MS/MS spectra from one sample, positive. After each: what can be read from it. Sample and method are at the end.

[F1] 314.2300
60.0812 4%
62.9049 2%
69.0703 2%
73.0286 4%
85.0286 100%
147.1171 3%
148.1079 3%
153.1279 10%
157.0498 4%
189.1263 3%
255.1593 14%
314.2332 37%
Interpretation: Ion formula probably C15H33NNaO4+. Another ion of the same compound would help confirm this. Estimated probability 0.52. RT 4.2 min.
Assigned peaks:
85.0286: C4H5O2+
153.1279: C10H17O+
314.2332: precursor

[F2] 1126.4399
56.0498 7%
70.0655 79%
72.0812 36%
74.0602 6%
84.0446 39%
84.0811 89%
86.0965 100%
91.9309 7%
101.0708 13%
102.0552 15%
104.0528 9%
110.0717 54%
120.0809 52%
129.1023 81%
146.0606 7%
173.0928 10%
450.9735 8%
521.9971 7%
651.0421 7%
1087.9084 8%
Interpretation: By mass alone: 173.0928 C7H13N2O3+, 129.1023 C6H13N2O+, 120.0809 C8H10N+, 110.0717 C5H8N3+, 102.0552 C4H8NO2+, 101.0708 C4H9N2O+, 86.0965 C5H12N+, 84.0811 C5H10N+, 84.0446 C4H6NO+, 74.0602 C3H8NO+, 72.0812 C4H10N+, 70.0655 C4H8N+, 56.0498 C3H6N+. Possible markers: 120.0809 (phenylalanine immonium), 110.0717 (histidine immonium), 86.0965 (leucine or isoleucine immonium). RT 4.2 min.

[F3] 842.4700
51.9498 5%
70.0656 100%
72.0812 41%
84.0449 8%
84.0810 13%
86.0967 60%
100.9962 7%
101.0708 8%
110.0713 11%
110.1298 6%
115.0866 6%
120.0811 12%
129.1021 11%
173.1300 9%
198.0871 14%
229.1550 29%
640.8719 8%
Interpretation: By mass alone: 120.0811 C8H10N+, 115.0866 C5H11N2O+, 110.0713 C5H8N3+, 101.0708 C4H9N2O+, 86.0967 C5H12N+, 84.0810 C5H10N+, 84.0449 C4H6NO+, 72.0812 C4H10N+, 70.0656 C4H8N+. Possible markers: 86.0967 (leucine or isoleucine immonium), 70.0656 (proline immonium). RT 3.1 min.

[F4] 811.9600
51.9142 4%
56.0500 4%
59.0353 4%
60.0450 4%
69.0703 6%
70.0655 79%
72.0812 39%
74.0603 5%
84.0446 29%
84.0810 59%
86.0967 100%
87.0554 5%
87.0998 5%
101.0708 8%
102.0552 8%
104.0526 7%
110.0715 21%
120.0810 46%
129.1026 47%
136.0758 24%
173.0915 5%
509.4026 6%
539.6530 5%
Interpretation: By mass alone: 136.0758 C8H10NO+, 129.1026 C6H13N2O+, 120.0810 C8H10N+, 110.0715 C5H8N3+, 102.0552 C4H8NO2+, 101.0708 C4H9N2O+, 87.0554 C3H7N2O+, 86.0967 C5H12N+, 84.0810 C5H10N+, 84.0446 C4H6NO+, 74.0603 C3H8NO+, 72.0812 C4H10N+, 70.0655 C4H8N+, 69.0703 C5H9+. Possible markers: 136.0758 (tyrosine immonium), 120.0810 (phenylalanine immonium), 110.0715 (histidine immonium). RT 4.3 min.

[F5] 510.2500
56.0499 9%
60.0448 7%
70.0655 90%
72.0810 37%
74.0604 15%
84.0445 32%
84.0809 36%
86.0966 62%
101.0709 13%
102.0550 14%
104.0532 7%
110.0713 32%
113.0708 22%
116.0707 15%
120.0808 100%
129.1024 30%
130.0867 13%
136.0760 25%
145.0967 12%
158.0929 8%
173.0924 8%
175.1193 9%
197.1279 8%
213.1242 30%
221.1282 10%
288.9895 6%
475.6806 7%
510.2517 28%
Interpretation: By mass alone: 173.0924 C7H13N2O3+, 158.0929 C6H12N3O2+, 145.0967 C6H13N2O2+, 136.0760 C8H10NO+, 130.0867 C6H12NO2+, 129.1024 C6H13N2O+, 120.0808 C8H10N+, 116.0707 C5H10NO2+, 113.0708 C5H9N2O+, 110.0713 C5H8N3+, 102.0550 C4H8NO2+, 101.0709 C4H9N2O+, 86.0966 C5H12N+, 84.0809 C5H10N+, 84.0445 C4H6NO+, 74.0604 C3H8NO+, 72.0810 C4H10N+, 70.0655 C4H8N+, 60.0448 C2H6NO+, 56.0499 C3H6N+. Possible markers: 136.0760 (tyrosine immonium), 120.0808 (phenylalanine immonium), 110.0713 (histidine immonium). Formula candidates: C30H32N5O3+ (100% of fragment height). RT 2.0 min.

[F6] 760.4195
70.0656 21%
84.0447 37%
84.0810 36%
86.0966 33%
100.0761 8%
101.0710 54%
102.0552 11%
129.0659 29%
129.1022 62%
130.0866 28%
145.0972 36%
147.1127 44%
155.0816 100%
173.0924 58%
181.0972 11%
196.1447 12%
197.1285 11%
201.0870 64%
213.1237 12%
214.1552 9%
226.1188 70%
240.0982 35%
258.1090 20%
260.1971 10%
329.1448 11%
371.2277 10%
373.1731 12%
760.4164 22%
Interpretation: Ion C32H58N9O12+, likely [M+H]+ of C32H57N9O12; structure open. Class: Carboxylic acids and derivatives. Estimated probability 0.83. RT 0.5 min.
Assigned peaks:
70.0656: C4H8N+
84.0447: C4H6NO+
84.0810: C5H10N+
86.0966: C5H12N+
100.0761: C5H10NO+
101.0710: C4H9N2O+
102.0552: C4H8NO2+
129.0659: C5H9N2O2+
129.1022: C6H13N2O+
130.0866: C6H12NO2+
145.0972: C6H13N2O2+
147.1127: C6H15N2O2+
155.0816: C7H11N2O2+
173.0924: C7H13N2O3+
181.0972: C9H13N2O2+
196.1447: C10H18N3O+
197.1285: C10H17N2O2+
201.0870: C8H13N2O4+
213.1237: C10H17N2O3+
214.1552: C10H20N3O2+
226.1188: C10H16N3O3+
240.0982: C10H14N3O4+
258.1090: C10H16N3O5+
260.1971: C12H26N3O3+
371.2277: C16H35O9+
760.4164: precursor

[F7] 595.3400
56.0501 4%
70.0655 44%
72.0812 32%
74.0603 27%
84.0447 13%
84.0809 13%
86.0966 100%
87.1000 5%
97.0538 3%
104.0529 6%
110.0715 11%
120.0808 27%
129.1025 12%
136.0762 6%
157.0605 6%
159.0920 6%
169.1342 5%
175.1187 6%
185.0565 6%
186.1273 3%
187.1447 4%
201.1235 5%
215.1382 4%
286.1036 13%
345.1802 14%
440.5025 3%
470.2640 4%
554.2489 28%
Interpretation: Ion formula probably C33H45N4O6+. The selected precursor is its M+2 isotope peak. Estimated probability 0.69. RT 3.9 min.

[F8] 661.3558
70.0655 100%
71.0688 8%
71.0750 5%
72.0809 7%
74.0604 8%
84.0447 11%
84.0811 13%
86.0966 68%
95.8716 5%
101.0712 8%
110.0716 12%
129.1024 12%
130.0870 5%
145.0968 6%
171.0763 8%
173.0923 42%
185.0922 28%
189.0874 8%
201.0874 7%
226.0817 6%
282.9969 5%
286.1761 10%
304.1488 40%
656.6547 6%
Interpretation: By mass alone: 173.0923 C7H13N2O3+, 171.0763 C7H11N2O3+, 145.0968 C6H13N2O2+, 130.0870 C6H12NO2+, 129.1024 C6H13N2O+, 110.0716 C5H8N3+, 101.0712 C4H9N2O+, 86.0966 C5H12N+, 84.0811 C5H10N+, 84.0447 C4H6NO+, 74.0604 C3H8NO+, 72.0809 C4H10N+, 70.0655 C4H8N+. Possible markers: 86.0966 (leucine or isoleucine immonium), 70.0655 (proline immonium). RT 2.1 min.

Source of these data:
Species: Mus musculus
Mass spectrometer: Q Exactive
Sample: method: reverse phase C18, positive ESI, Q Exactive; extract: methanol-water (1:1)
Dataset: ABX 3D Mouse Plates 1-16
MassIVE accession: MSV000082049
